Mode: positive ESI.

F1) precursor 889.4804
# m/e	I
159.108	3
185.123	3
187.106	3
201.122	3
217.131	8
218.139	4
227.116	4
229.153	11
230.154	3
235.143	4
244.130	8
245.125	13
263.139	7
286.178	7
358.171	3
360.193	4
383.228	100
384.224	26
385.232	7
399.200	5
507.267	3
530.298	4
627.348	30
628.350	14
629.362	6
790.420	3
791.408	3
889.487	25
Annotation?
Tentatively CCC(C)C(NC(=O)C1CCCN1C(=O)CNC(=O)C1CCCN1C(=O)C(Cc1ccccc1)NC(=O)C1CCCN1C(=O)C(Cc1ccc(O)cc1)NC(=O)C(N)C(C)C)C(=O)O or a related isomer (C46H64N8O10, [M+H]+). Class: Carboxylic acids and derivatives. RT 256 s.
Peaks:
  217.131 = C13H17N2O+
  218.139 = C11H16N5+
  229.153 = C11H21N2O3+
  286.178 = C18H24NO2+
Possible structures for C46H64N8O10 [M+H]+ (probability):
  CCC(C)C(NC(=O)C1CCCN1C(=O)CNC(=O)C1CCCN1C(=O)C(Cc1ccccc1)NC(=O)C1CCCN1C(=O)C(Cc1ccc(O)cc1)NC(=O)C(N)C(C)C)C(=O)O: 0.38
  none of these: 0.62

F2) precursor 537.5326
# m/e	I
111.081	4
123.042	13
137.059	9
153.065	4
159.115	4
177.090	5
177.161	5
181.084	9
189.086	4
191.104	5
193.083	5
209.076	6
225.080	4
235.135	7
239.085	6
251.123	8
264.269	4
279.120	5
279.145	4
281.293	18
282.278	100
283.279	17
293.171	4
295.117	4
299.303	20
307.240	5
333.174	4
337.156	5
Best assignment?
Best ion formula, uncertain: C34H69N2O2+. RT 630 s.
Peaks:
  123.042 = C7H7O2+
  137.059 = C8H9O2+
  159.115 = C12H15+
  177.161 = C13H21+
  264.269 = C18H34N+
  281.293 = C18H37N2+
  282.278 = C18H36NO+
  299.303 = C18H39N2O+
Possible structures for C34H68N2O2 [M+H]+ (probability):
  N-[2-(hexadecanoylamino)ethyl]hexadecanamide, CCCCCCCCCCCCCCCC(=O)NCCNC(=O)CCCCCCCCCCCCCCC: 0.34
  none of these: 0.66

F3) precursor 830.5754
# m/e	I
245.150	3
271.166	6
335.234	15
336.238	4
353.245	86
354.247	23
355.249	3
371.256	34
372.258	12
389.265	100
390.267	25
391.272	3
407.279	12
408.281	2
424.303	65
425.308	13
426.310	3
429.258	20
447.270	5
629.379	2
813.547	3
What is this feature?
[2M+NH4]+ of C24H38O5, probably 3-alpha-7-beta-12-keto, CC(CCC(=O)O)C1CCC2C3C(O)CC4CC(O)CCC4(C)C3CC(=O)C12C. Class: Steroids and steroid derivatives. Another ion of the same compound would help confirm this. RT 306 s.
Peaks:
  271.166 = C18H23O2+
  335.234 = C24H31O+
  353.245 = C24H33O2+
  371.256 = C24H35O3+
  389.265 = C24H37O4+
  424.303 = C24H42NO5+
  429.258 = C26H37O5+
  447.270 = C26H39O6+

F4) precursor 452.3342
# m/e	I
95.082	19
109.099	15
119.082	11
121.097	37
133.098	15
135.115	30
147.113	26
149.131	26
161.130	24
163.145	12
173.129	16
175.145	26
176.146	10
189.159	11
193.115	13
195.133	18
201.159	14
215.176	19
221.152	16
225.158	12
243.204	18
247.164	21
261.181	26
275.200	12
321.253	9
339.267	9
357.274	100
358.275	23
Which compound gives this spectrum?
Likely formula C26H42O5 ([M+NH4]+, ion C26H46NO5+). RT 375 s.
Peaks:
  109.099 = C8H13+
  135.115 = C10H15+
  149.131 = C11H17+
  161.130 = C12H17+
  163.145 = C12H19+
  215.176 = C16H23+
  221.152 = C14H21O2+
  261.181 = C17H25O2+
  275.200 = C18H27O2+
  321.253 = C24H33+
  339.267 = C24H35O+
  357.274 = C24H37O2+ (loss of C2H9NO3)
Possible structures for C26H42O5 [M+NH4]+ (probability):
  CC(=O)OC1CCC2(C)C(CCC3C2CC(O)C2(C)C(C(C)CCC(=O)O)CCC32)C1: 0.20
  CC(=O)OC1CC2CC(O)CCC2(C)C2CCC3(C)C(C(C)CCC(=O)O)CCC3C12: 0.19
  CC(=O)OC1CCC2(C)C3CCC4(C)C(C(C)CCC(=O)O)CCC4C3CCC2(O)C1: 0.07
  CC(=O)OC1CC2C(CCC3CC(O)CCC32C)C2CCC(C(C)CCC(=O)O)C12C: 0.07
  CC(=O)OC1CCC2(C)C(C1)CC(O)C1C2CCC2(C)C(C(C)CCC(=O)O)CCC12: 0.07
  none of these: 0.40

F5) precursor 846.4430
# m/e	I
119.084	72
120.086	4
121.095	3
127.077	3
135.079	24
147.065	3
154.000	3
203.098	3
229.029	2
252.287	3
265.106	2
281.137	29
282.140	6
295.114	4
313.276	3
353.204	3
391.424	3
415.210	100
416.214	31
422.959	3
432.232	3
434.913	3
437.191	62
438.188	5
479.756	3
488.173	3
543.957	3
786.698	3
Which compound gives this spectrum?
Best ion formula, uncertain: C48H64NO12+. Another ion of the same compound would help confirm this. RT 365 s.
Peaks:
  119.084 = C9H11+
  135.079 = C9H11O+
  281.137 = C15H21O5+
  437.191 = C26H29O6+
  438.188 = C25H28NO6+

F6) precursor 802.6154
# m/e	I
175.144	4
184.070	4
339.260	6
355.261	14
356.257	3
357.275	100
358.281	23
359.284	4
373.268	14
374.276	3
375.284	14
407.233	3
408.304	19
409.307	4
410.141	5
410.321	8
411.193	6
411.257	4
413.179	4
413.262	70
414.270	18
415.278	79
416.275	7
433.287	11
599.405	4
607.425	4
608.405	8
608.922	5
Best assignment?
Best ion formula, uncertain: C48H84NO8+. Another ion of the same compound would help confirm this. RT 379 s.
Peaks:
  355.261 = C24H35O2+
  357.275 = C24H37O2+
  373.268 = C24H37O3+
  375.284 = C24H39O3+
  410.321 = C24H44NO4+
  413.262 = C26H37O4+
  415.278 = C26H39O4+
  416.275 = C25H38NO4+
  608.405 = C34H58NO8+

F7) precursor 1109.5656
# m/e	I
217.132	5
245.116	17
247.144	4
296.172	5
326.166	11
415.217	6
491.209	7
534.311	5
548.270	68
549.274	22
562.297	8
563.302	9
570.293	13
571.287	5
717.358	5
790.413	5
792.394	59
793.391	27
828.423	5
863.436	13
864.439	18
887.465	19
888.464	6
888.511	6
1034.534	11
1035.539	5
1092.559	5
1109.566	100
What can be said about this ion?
Best ion formula, uncertain: C57H77N10O13+. RT 275 s.
Peaks:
  217.132 = C13H17N2O+
  245.116 = C15H17O3+
  247.144 = C19H19+
  296.172 = C18H22N3O+
  1109.566 = precursor
Possible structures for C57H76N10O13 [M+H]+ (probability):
  CC(NC(=O)C(NC(=O)C(N)Cc1ccccc1)C(C)C)C(=O)N1CCCC1C(=O)NC(Cc1ccccc1)C(=O)N1CCCC1C(=O)NC(CCC(=O)O)C(=O)NC(C(=O)NC(Cc1ccccc1)C(=O)NCC(=O)O)C(C)C: 0.14
  none of these: 0.86

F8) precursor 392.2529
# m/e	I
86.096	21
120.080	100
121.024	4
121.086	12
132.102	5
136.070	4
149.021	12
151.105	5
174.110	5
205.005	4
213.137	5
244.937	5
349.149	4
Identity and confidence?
Tentatively Phe-Ile-Leu, CCC(C)C(NC(=O)C(N)Cc1ccccc1)C(=O)NC(CC(C)C)C(=O)O or a related isomer (C21H33N3O4, [M+H]+). RT 246 s.
Peaks:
  86.096 = C5H12N+
  120.080 = C8H10N+
  121.024 = C2H5N2O4+
  132.102 = C6H14NO2+
  136.070 = C3H10N3O3+
  149.021 = C8H5O3+
  151.105 = C5H15N2O3+
  174.110 = C8H16NO3+
  213.137 = C14H17N2+

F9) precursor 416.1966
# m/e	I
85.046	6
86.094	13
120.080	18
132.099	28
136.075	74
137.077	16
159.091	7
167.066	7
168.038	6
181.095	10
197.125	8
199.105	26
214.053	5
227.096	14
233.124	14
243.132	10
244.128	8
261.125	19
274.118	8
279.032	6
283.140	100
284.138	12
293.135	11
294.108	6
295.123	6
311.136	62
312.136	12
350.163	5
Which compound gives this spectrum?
Candidate ion formulas, none certain: C22H30N3O3S+ 0.21. Small ions: 120.080 C8H10N+, 86.094 C5H12N+. RT 251 s.

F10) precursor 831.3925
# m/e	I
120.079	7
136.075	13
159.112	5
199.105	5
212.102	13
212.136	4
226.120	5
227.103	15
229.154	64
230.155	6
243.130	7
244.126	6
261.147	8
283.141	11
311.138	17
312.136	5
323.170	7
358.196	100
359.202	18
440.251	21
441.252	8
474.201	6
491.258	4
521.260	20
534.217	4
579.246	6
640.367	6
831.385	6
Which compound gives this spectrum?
Best ion formula, uncertain: C43H55N6O11+. RT 250 s.
Peaks:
  120.079 = C8H10N+
  136.075 = C8H10NO+
  159.112 = C7H15N2O2+
  199.105 = C9H15N2O3+
  226.120 = C15H16NO+
  261.147 = C16H21O3+
  283.141 = C17H19N2O2+
  831.385 = precursor

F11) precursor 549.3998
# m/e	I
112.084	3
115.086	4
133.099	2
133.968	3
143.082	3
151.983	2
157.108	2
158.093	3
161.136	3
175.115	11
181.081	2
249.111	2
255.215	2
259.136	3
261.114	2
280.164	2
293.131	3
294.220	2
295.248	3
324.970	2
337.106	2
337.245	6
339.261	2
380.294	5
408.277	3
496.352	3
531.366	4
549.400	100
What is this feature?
Composition C30H53N4O5+; not identified further. This scan alone may not settle the call. RT 303 s.
Peaks:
  115.086 = C5H11N2O+
  133.099 = C10H13+
  157.108 = C6H13N4O+
  181.081 = C5H13N2O5+
  255.215 = C13H27N4O+
  259.136 = C10H19N4O4+
  280.164 = C14H22N3O3+
  293.131 = C23H17+
  294.220 = C21H28N+
  295.248 = C16H31N4O+
  337.245 = C19H33N2O3+
  339.261 = C19H35N2O3+
  496.352 = C30H46N3O3+ (loss of 2 H2O + NH3)
  549.400 = precursor

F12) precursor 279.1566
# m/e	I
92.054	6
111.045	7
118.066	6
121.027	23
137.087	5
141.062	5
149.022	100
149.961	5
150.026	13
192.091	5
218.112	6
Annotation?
Tentatively Dibutyl phthalate, CCCCOC(=O)c1ccccc1C(=O)OCCCC or a related isomer (C16H22O4, [M+H]+). Class: Benzene and substituted derivatives. RT 581 s.
Peaks:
  121.027 = C7H5O2+
  149.022 = C8H5O3+
Possible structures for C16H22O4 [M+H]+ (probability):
  Butyl isobutyl phthalate, CCCCOC(=O)c1ccccc1C(=O)OCC(C)C: 0.16
  Octyl hydrogen phthalate, CCCCCCCCOC(=O)c1ccccc1C(=O)O: 0.11
  Dibutyl phthalate, CCCCOC(=O)c1ccccc1C(=O)OCCCC: 0.11
  none of these: 0.62

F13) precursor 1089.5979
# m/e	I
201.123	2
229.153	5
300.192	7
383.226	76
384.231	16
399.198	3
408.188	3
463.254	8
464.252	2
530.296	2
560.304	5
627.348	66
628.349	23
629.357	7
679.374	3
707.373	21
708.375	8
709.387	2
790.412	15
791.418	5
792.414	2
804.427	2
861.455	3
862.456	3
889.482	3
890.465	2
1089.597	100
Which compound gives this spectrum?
Tentatively CCC(C)C(NC(=O)C1CCCN1C(=O)CNC(=O)C1CCCN1C(=O)C(Cc1ccccc1)NC(=O)C1CCCN1C(=O)C(Cc1ccc(O)cc1)NC(=O)C(NC(=O)C(CC(C)C)NC(=O)C(N)CO)C(C)C)C(=O)O or a related isomer (C55H80N10O13, [M+H]+). Class: Polypeptides. RT 269 s.
Peaks:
  229.153 = C11H21N2O3+
  1089.597 = precursor
Possible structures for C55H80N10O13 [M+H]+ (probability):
  CCC(C)C(NC(=O)C1CCCN1C(=O)CNC(=O)C1CCCN1C(=O)C(Cc1ccccc1)NC(=O)C1CCCN1C(=O)C(Cc1ccc(O)cc1)NC(=O)C(NC(=O)C(CC(C)C)NC(=O)C(N)CO)C(C)C)C(=O)O: 0.50
  none of these: 0.50

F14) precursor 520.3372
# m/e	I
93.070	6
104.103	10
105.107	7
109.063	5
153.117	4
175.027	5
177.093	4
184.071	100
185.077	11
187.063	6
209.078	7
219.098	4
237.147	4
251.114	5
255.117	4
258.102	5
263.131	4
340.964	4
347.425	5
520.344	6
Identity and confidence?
Likely formula C26H50NO7P ([M+H]+, ion C26H51NO7P+). Class: Glycerophospholipids. RT 387 s.
Peaks:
  93.070 = C7H9+
  109.063 = C7H9O+
  184.071 = C5H15NO4P+
  209.078 = C11H13O4+
  219.098 = C13H15O3+
  237.147 = C14H21O3+

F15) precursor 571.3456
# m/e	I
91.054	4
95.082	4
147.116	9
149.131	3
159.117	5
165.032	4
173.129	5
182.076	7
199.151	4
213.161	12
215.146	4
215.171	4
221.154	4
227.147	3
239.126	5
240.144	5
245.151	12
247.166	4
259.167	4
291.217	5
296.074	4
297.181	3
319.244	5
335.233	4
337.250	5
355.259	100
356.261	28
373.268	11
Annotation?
Likely formula C30H50O10 ([M+H]+, ion C30H51O10+). Some main peaks are unassigned, so the spectrum may be mixed. RT 300 s.

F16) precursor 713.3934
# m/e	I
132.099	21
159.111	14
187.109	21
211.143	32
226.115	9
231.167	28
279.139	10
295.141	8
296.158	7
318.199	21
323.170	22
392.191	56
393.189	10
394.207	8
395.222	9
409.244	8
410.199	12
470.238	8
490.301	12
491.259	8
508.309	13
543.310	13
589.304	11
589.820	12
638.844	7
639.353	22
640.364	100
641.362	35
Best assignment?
Unassigned. RT 264 s.

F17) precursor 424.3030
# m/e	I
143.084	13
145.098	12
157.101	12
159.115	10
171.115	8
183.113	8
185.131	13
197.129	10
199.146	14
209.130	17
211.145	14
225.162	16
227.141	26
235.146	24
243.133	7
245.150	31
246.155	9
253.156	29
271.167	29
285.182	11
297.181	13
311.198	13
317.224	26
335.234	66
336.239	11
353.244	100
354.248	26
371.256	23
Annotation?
Tentatively 7-Ketodeoxycholic acid, CC(CCC(=O)O)C1CCC2C3C(=O)CC4CC(O)CCC4(C)C3CC(O)C12C (C24H38O5, [M+NH4]+). Class: Steroids and steroid derivatives. RT 308 s.
Peaks:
  143.084 = C11H11+
  157.101 = C12H13+
  159.115 = C12H15+
  171.115 = C13H15+
  185.131 = C14H17+
  197.129 = C15H17+
  199.146 = C15H19+
  209.130 = C16H17+
  211.145 = C16H19+
  225.162 = C17H21+
  227.141 = C16H19O+
  311.198 = C21H27O2+
  335.234 = C24H31O+ (loss of H11NO4)
  353.244 = C24H33O2+ (loss of H9NO3)
  371.256 = C24H35O3+ (loss of 2 H2O + NH3)
Possible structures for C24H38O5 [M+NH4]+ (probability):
  7-Ketodeoxycholic acid, CC(CCC(=O)O)C1CCC2C3C(=O)CC4CC(O)CCC4(C)C3CC(O)C12C: 0.65
  none of these: 0.35

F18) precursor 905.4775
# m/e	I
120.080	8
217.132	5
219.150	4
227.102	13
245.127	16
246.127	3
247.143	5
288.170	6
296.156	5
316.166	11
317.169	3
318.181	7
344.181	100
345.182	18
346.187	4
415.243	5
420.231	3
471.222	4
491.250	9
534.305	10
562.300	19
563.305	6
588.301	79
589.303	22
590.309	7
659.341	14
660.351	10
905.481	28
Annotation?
Tentatively CC(NC(=O)C(NC(=O)C(N)Cc1ccccc1)C(C)C)C(=O)N1CCCC1C(=O)NC(Cc1ccccc1)C(=O)N1CCCC1C(=O)NC(CCC(=O)O)C(=O)NC(C(=O)O)C(C)C or a related isomer (C46H64N8O11, [M+H]+). Class: Carboxylic acids and derivatives. RT 257 s.
Peaks:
  120.080 = C8H10N+
  217.132 = C13H17N2O+
  245.127 = C14H17N2O2+
  247.143 = C14H19N2O2+
Possible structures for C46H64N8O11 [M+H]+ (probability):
  CC(NC(=O)C(NC(=O)C(N)Cc1ccccc1)C(C)C)C(=O)N1CCCC1C(=O)NC(Cc1ccccc1)C(=O)N1CCCC1C(=O)NC(CCC(=O)O)C(=O)NC(C(=O)O)C(C)C: 0.65
  none of these: 0.35

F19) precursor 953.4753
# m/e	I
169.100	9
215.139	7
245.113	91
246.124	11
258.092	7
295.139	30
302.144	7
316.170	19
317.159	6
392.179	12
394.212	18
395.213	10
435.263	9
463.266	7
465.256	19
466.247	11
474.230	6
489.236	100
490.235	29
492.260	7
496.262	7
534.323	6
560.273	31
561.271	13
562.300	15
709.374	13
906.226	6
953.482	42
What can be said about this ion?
Best ion formula, uncertain: C50H65N8O11+. RT 262 s.
Peaks:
  169.100 = C13H13+
Possible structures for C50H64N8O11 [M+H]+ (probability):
  CC(NC(=O)C(NC(=O)C(Cc1ccccc1)NC(=O)C(N)Cc1ccccc1)C(C)C)C(=O)N1CCCC1C(=O)NC(Cc1ccccc1)C(=O)N1CCCC1C(=O)NC(CCC(=O)O)C(=O)O (in silico): 0.12
  none of these: 0.88

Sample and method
Sample origin: Mus musculus
MS platform: maXis
Preparation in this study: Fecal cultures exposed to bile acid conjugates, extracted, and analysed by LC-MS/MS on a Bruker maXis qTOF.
Method: LC-MS maXis
Dose: 5 uM
Material: fecal culture
Treatment: Ile-conjugated bile acid
Title: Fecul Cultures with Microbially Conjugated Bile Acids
Tags: Bile acid
MassIVE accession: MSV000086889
